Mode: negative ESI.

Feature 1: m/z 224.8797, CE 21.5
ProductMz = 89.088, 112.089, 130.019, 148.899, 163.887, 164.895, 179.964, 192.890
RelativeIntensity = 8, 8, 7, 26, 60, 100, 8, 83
Reads as inorganic or metal-containing ion. Eluted at 2333 s.

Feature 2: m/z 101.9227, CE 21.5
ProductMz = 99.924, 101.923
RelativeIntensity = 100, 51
Reads as inorganic or metal-containing ion. This scan alone may not settle the call. The spectrum may be mixed. Eluted at 2334 s.

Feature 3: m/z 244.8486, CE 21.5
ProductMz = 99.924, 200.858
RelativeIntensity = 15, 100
Reads as inorganic or metal-containing ion. This scan alone may not settle the call. Eluted at 2334 s.

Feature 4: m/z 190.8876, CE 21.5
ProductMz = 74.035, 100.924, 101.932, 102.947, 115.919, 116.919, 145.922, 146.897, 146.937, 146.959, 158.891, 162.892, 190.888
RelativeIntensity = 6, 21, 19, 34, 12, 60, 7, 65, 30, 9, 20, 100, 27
Reads as inorganic or metal-containing ion. The spectrum may be mixed. Eluted at 2334 s.

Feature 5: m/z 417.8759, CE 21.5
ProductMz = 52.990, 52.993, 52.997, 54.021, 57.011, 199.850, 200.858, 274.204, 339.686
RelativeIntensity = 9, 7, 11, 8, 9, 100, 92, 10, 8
Reads as inorganic or metal-containing ion. This scan alone may not settle the call. Eluted at 2333 s.

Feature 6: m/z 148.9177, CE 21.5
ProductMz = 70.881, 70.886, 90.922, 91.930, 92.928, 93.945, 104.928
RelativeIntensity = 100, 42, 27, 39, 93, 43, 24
Reads as inorganic or metal-containing ion. Eluted at 2333 s.

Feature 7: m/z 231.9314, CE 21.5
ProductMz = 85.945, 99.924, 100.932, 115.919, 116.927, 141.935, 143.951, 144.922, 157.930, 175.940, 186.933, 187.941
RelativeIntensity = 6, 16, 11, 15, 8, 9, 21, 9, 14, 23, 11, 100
Reads as inorganic or metal-containing ion. Eluted at 2333 s.

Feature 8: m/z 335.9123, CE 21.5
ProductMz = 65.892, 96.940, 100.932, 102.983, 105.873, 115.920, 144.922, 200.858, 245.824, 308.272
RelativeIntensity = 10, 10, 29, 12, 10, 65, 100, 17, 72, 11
Reads as inorganic or metal-containing ion. Eluted at 2333 s.

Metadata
Organism: Solanum lycopersicum
Mass spectrometer: Thermo Q Exactive Plus Orbitrap
Treatment: hypoxia (48 h waterlogging)
Method: C30 reversed phase, negative mode
Extract: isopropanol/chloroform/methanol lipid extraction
Strain: Moneymaker
Material: roots
Sample: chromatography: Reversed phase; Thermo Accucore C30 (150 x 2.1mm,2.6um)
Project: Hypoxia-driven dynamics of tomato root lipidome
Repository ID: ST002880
